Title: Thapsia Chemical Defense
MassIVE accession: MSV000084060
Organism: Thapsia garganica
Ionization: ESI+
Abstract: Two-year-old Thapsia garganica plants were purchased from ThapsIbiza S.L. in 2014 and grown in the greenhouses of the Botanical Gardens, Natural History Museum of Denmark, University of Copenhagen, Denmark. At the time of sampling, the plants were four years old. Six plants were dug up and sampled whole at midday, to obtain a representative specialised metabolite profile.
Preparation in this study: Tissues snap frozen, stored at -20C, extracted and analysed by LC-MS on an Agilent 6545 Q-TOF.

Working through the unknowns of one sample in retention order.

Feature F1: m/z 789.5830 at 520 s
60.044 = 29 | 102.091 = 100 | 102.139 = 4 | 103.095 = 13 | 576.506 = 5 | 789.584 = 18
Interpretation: By mass alone: 102.091 C5H12NO+, 60.044 C2H6NO+. Formula: undetermined. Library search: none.

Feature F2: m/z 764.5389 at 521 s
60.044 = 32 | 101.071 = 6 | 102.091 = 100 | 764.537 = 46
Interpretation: By mass alone: 102.091 C5H12NO+, 101.071 C4H9N2O+, 60.044 C2H6NO+. Formula: undetermined. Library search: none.

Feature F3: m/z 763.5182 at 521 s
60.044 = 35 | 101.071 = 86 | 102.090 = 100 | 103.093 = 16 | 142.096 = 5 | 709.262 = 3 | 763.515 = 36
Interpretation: By mass alone: 101.071 C4H9N2O+, 60.044 C2H6NO+. Formula: undetermined. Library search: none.

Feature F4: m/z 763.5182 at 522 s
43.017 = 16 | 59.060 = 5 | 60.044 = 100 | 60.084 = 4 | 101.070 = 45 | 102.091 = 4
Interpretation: By mass alone: 101.070 C4H9N2O+, 59.060 C2H7N2+, 43.017 C2H3O+. Formula: undetermined. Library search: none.

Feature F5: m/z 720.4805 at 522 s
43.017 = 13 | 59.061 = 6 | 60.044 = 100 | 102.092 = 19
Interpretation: By mass alone: 60.044 C2H6NO+, 59.061 C2H7N2+. Candidate ion formulas, none certain: C39H66N3O9+ (score 0.11, explains 44%). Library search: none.

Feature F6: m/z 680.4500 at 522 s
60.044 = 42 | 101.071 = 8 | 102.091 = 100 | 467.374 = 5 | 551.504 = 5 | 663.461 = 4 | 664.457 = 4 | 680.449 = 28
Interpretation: By mass alone: 102.091 C5H12NO+, 101.071 C4H9N2O+, 60.044 C2H6NO+. Formula: undetermined. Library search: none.

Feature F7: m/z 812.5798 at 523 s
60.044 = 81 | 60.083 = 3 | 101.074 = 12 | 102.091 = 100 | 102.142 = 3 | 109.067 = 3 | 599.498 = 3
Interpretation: By mass alone: 102.091 C5H12NO+, 60.044 C2H6NO+. Formula: undetermined. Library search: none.

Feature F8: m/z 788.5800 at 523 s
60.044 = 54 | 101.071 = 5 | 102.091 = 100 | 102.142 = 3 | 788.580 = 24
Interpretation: By mass alone: 102.091 C5H12NO+, 60.044 C2H6NO+. Formula: undetermined. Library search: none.

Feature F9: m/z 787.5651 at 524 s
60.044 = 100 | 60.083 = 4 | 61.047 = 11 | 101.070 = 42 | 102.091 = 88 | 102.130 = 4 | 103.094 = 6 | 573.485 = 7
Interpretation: By mass alone: 102.091 C5H12NO+, 60.044 C2H6NO+. Formula: undetermined. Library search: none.

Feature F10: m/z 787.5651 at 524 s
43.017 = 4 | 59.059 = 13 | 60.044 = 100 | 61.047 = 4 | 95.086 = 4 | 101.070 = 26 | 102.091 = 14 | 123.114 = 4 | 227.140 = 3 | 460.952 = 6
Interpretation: By mass alone: 102.091 C5H12NO+, 101.070 C4H9N2O+, 60.044 C2H6NO+. Formula: undetermined. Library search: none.

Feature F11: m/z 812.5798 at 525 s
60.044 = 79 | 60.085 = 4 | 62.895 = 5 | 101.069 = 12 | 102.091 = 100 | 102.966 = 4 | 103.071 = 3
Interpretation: By mass alone: 102.091 C5H12NO+, 60.044 C2H6NO+. Formula: undetermined. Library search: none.

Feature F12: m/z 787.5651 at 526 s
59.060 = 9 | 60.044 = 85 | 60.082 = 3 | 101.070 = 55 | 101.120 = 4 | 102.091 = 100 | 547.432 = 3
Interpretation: By mass alone: 102.091 C5H12NO+, 101.070 C4H9N2O+, 60.044 C2H6NO+, 59.060 C2H7N2+. Formula: undetermined. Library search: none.

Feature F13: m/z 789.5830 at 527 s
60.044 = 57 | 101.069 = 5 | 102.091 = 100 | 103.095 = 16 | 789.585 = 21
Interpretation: By mass alone: 102.091 C5H12NO+, 60.044 C2H6NO+. Formula: undetermined. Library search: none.

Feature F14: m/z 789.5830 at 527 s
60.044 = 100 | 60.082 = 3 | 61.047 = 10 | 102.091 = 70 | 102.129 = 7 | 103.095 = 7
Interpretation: By mass alone: 102.091 C5H12NO+, 60.044 C2H6NO+. Formula: undetermined. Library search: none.

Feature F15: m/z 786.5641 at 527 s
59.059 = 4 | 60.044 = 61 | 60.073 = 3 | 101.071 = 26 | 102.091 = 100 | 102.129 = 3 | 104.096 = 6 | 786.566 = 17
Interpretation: By mass alone: 102.091 C5H12NO+, 101.071 C4H9N2O+, 60.044 C2H6NO+. Formula: undetermined. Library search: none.

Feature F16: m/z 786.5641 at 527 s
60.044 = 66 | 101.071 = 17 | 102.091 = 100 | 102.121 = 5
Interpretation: By mass alone: 102.091 C5H12NO+, 101.071 C4H9N2O+, 60.044 C2H6NO+. Formula: undetermined. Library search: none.

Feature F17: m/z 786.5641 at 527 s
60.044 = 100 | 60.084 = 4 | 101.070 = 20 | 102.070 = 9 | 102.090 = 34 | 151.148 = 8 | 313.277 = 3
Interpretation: By mass alone: 151.148 C11H19+, 101.070 C4H9N2O+, 60.044 C2H6NO+. Formula: undetermined. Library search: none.

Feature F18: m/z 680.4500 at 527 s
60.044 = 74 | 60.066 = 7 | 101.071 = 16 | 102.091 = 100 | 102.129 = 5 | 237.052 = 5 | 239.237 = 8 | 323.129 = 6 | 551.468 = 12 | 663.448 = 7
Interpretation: By mass alone: 102.091 C5H12NO+, 101.071 C4H9N2O+, 60.044 C2H6NO+. Formula: undetermined. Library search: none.

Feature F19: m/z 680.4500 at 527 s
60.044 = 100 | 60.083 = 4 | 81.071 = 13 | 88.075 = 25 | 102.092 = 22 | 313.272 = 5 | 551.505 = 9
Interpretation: By mass alone: 102.092 C5H12NO+, 60.044 C2H6NO+. Formula: undetermined. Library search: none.

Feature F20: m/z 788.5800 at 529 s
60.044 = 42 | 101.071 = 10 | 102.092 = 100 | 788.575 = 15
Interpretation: By mass alone: 102.092 C5H12NO+, 101.071 C4H9N2O+, 60.044 C2H6NO+. Formula: undetermined. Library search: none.

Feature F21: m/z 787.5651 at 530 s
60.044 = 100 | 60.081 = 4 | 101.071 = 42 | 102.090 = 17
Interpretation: By mass alone: 101.071 C4H9N2O+, 60.044 C2H6NO+. Formula: undetermined. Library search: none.

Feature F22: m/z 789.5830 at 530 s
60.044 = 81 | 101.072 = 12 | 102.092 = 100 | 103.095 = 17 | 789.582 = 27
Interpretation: By mass alone: 102.092 C5H12NO+, 60.044 C2H6NO+. Formula: undetermined. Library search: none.

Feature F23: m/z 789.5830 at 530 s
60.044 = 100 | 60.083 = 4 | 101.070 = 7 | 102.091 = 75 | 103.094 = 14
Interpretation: By mass alone: 102.091 C5H12NO+, 101.070 C4H9N2O+, 60.044 C2H6NO+. Formula: undetermined. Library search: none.

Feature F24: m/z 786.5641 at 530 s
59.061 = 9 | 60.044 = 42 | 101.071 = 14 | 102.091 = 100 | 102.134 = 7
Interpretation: By mass alone: 102.091 C5H12NO+, 101.071 C4H9N2O+, 60.044 C2H6NO+, 59.061 C2H7N2+. Formula: undetermined. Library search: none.

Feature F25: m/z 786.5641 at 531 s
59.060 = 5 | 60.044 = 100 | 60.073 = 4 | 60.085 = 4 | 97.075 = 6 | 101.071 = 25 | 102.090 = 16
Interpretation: By mass alone: 101.071 C4H9N2O+, 97.075 C5H9N2+, 60.044 C2H6NO+. Formula: undetermined. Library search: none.

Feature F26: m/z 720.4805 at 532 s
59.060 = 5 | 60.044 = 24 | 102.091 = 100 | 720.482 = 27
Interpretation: By mass alone: 102.091 C5H12NO+. Candidate ion formulas, none certain: C39H66N3O9+ (score 0.21, explains 62%). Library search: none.

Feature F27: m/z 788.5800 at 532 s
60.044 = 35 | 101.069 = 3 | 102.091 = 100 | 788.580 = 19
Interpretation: By mass alone: 102.091 C5H12NO+, 60.044 C2H6NO+. Formula: undetermined. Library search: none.

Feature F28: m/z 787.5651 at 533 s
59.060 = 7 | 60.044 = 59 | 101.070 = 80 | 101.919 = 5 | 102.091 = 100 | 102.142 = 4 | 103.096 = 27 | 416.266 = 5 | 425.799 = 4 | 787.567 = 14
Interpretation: By mass alone: 102.091 C5H12NO+, 101.070 C4H9N2O+, 60.044 C2H6NO+. Formula: undetermined. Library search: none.

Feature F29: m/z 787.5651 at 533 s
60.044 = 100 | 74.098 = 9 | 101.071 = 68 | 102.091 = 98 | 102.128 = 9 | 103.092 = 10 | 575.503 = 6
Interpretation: By mass alone: 102.128 C6H16N+, 102.091 C5H12NO+, 101.071 C4H9N2O+, 60.044 C2H6NO+. Formula: undetermined. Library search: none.

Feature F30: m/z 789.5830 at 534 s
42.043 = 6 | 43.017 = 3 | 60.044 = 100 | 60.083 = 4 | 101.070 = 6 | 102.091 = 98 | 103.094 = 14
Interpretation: By mass alone: 102.091 C5H12NO+, 101.070 C4H9N2O+, 60.044 C2H6NO+. Formula: undetermined. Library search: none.

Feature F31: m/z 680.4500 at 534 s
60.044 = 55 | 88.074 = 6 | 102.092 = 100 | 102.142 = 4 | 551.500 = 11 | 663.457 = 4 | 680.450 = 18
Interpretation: By mass alone: 102.092 C5H12NO+, 60.044 C2H6NO+. Formula: undetermined. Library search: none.

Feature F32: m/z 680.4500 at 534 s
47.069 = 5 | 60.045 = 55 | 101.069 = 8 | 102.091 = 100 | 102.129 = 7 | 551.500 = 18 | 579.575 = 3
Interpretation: By mass alone: 102.091 C5H12NO+, 60.045 C2H6NO+. Formula: undetermined. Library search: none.

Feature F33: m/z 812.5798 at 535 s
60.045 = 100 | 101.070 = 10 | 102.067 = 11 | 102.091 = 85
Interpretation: By mass alone: 101.070 C4H9N2O+, 60.045 C2H6NO+. Formula: undetermined. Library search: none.

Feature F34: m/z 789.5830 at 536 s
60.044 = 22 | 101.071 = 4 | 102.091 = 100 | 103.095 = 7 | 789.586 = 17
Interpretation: By mass alone: 102.091 C5H12NO+, 60.044 C2H6NO+. Formula: undetermined. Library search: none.
